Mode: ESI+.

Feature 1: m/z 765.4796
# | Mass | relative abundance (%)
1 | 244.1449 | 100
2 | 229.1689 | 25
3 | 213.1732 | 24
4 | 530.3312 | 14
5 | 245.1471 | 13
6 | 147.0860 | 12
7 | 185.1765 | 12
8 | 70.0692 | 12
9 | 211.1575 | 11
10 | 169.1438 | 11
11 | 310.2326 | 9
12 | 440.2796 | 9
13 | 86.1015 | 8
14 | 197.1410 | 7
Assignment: Tentative composition C37H65N8O9+. A better scan would help confirm this. Estimated probability 0.65. Retention time: 5.0 min.
Peaks:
- 244.1449: C14H18N3O+
- 185.1765: C9H21N4+
- 169.1438: C8H17N4+

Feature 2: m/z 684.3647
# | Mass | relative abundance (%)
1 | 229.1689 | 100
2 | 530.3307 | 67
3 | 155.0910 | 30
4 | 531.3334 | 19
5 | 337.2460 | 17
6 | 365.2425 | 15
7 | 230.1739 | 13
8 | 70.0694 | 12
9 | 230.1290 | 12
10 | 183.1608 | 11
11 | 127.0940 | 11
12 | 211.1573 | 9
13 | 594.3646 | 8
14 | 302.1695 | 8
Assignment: Tentative composition C34H50N7O8+. A better scan would help confirm this. Estimated probability 0.54. Retention time: 5.1 min.
Peaks:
- 230.1290: C13H16N3O+

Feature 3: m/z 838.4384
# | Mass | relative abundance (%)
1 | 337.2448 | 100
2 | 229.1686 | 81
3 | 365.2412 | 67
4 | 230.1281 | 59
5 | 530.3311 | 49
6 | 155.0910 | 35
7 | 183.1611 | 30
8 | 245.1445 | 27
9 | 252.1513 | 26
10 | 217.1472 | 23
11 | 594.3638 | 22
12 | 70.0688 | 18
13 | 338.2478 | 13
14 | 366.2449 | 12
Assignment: Tentative composition C41H60N9O10+. A better scan would help confirm this. Estimated probability 0.55. Retention time: 5.1 min.
Peaks:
- 230.1281: C13H16N3O+
Ranked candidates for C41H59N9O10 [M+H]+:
- CCC(C)C(NC(=O)C1CCCN1C(=O)CNC(=O)C1CCCN1C(=O)C(Cc1ccccc1)NC(=O)C1CCCN1)C(=O)N1CCCC1C(=O)NC(CC(N)=O)C(=O)O, p=0.23
- none of these, p=0.77

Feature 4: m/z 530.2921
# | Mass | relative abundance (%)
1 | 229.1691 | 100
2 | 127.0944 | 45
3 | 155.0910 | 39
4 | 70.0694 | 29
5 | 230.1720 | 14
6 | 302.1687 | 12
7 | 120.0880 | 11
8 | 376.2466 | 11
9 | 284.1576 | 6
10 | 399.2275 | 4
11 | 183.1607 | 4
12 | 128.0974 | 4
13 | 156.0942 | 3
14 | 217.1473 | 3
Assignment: Likely formula C27H39N5O6 ([M+H]+, ion C27H40N5O6+). Class: Polypeptides. A better scan would help confirm this. Estimated probability 0.84. Retention time: 5.1 min.
Peaks:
- 399.2275: C23H31N2O4+
- 302.1687: C13H24N3O5+
Ranked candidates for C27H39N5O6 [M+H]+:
- CCC(C)C(NC(=O)C1CCCN1C(=O)C(Cc1ccccc1)NC(=O)C1CCCN1C(=O)CN)C(=O)O, p=0.40
- CC(C)CC(NC(=O)C1CCCN1C(=O)C(Cc1ccccc1)NC(=O)C1CCCN1C(=O)CN)C(=O)O, p=0.17
- none of these, p=0.43

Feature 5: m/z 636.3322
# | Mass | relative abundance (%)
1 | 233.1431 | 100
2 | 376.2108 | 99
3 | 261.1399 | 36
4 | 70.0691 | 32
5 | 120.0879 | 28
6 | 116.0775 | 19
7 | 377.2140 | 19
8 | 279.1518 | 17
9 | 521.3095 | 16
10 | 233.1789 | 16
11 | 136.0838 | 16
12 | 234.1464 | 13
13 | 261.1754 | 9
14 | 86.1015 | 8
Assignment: Likely formula C34H45N5O7 ([M+H]+, ion C34H46N5O7+). A better scan would help confirm this. Estimated probability 0.82. Retention time: 5.1 min.
Peaks:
- 521.3095: C30H41N4O4+
- 261.1399: C18H17N2+

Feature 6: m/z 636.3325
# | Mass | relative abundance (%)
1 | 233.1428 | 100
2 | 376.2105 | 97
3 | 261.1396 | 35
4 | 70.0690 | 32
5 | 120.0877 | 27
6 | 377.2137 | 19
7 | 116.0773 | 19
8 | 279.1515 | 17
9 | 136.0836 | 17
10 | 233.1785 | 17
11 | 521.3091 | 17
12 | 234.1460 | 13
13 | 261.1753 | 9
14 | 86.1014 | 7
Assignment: Tentative composition C34H46N5O7+. A better scan would help confirm this. Estimated probability 0.66. Retention time: 5.1 min.
Peaks:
- 521.3091: C30H41N4O4+
- 261.1396: C18H17N2+

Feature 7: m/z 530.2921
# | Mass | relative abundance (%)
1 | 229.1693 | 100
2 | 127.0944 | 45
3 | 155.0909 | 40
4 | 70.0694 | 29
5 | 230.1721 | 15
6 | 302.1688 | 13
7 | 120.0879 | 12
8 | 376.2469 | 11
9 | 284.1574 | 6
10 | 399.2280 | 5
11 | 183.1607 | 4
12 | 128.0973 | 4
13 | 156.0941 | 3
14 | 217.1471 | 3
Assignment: Likely formula C27H39N5O6 ([M+H]+, ion C27H40N5O6+). Class: Polypeptides. A better scan would help confirm this. Estimated probability 0.83. Retention time: 5.1 min.
Peaks:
- 399.2280: C23H31N2O4+
- 302.1688: C13H24N3O5+
- 284.1574: C8H22N5O6+
Ranked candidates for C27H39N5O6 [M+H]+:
- CCC(C)C(NC(=O)C1CCCN1C(=O)C(Cc1ccccc1)NC(=O)C1CCCN1C(=O)CN)C(=O)O, p=0.40
- CC(C)CC(NC(=O)C1CCCN1C(=O)C(Cc1ccccc1)NC(=O)C1CCCN1C(=O)CN)C(=O)O, p=0.17
- none of these, p=0.43

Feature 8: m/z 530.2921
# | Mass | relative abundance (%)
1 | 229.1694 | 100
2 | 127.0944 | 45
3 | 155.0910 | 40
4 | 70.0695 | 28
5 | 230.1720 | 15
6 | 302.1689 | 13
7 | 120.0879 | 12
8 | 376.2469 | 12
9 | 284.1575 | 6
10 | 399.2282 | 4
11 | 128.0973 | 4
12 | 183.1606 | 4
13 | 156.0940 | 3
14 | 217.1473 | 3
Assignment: Likely formula C27H39N5O6 ([M+H]+, ion C27H40N5O6+). A better scan would help confirm this. Estimated probability 0.73. Retention time: 5.1 min.
Peaks:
- 399.2282: C23H31N2O4+
- 302.1689: C13H24N3O5+
- 155.0910: C6H11N4O+
Ranked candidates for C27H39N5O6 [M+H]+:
- CCC(C)C(NC(=O)C1CCCN1C(=O)C(Cc1ccccc1)NC(=O)C1CCCN1C(=O)CN)C(=O)O, p=0.36
- CC(C)CC(NC(=O)C1CCCN1C(=O)C(Cc1ccccc1)NC(=O)C1CCCN1C(=O)CN)C(=O)O, p=0.15
- none of these, p=0.49

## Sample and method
Source: Burkholderia
MS platform: impact
Preparation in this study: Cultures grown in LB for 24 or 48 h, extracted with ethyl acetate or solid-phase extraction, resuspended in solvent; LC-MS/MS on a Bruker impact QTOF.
Sample metadata: extract: solid-phase extraction; time: 48 h; strain: Burkholderia cenocepacia J2315 hmgA variant; genotype: hmgA variant; medium: LB
Title: Burkholderia trimethoprim LB
Repository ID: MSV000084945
